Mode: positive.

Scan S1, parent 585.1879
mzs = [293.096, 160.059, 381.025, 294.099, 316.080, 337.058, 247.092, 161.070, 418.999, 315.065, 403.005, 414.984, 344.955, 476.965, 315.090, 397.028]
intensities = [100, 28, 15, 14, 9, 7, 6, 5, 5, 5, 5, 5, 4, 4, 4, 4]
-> [2M+H]+ of C10H16N2O8; a weak lead is EDTA, O=C(O)CN(CCN(CC(=O)O)CC(=O)O)CC(=O)O or something close to it. Another ion of the same compound would help confirm this. Confidence 0.60. RT 21 s.
Annotated peaks: 160.059 C6H10NO4+; 161.070 C9H9N2O+; 247.092 C9H15N2O6+; 293.096 C10H17N2O8+; 316.080 C16H14NO6+; 344.955 C7H5O16+; 397.028 C6H13N4O16+; 403.005 C9H11N2O16+; 414.984 C8H7N4O16+

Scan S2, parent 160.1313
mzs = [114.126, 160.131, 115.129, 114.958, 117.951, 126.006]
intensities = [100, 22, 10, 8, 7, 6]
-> Ion formula C8H18NO2+; adduct and structure open. Class: Carboxylic acids and derivatives. This scan alone may not settle the call. Confidence 0.93. RT 137 s.
Annotated peaks: 114.126 C7H16N+; 160.131 C8H18NO2+ precursor

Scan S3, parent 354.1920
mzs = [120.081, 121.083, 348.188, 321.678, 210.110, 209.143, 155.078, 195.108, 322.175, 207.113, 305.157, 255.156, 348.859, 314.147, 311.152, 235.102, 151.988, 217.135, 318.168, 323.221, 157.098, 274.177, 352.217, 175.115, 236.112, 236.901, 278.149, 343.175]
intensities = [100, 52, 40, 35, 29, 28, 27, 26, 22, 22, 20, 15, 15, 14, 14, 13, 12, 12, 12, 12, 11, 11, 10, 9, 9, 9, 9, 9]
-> Tentative composition C16H29NNaO6+. Another ion of the same compound would help confirm this. RT 150 s.

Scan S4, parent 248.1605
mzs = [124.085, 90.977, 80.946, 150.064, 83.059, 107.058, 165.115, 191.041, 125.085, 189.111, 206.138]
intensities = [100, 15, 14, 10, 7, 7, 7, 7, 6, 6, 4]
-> Tentative formulas, best first: C10H22N3O4+ 0.18. RT 388 s.

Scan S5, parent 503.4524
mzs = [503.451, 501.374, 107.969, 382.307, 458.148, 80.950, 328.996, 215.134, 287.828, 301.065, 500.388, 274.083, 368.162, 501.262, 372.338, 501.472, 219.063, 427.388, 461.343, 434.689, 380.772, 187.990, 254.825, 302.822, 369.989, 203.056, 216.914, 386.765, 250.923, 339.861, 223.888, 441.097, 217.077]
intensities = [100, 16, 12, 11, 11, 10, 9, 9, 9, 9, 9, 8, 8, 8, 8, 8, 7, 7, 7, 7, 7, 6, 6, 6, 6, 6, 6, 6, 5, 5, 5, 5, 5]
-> Ion formula C30H60N2NaO2+; adduct and structure open. Another ion of the same compound would help confirm this. RT 391 s.

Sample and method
Source: Homo sapiens
MS platform: maXis
Dataset: DrugMetabolism
Accession: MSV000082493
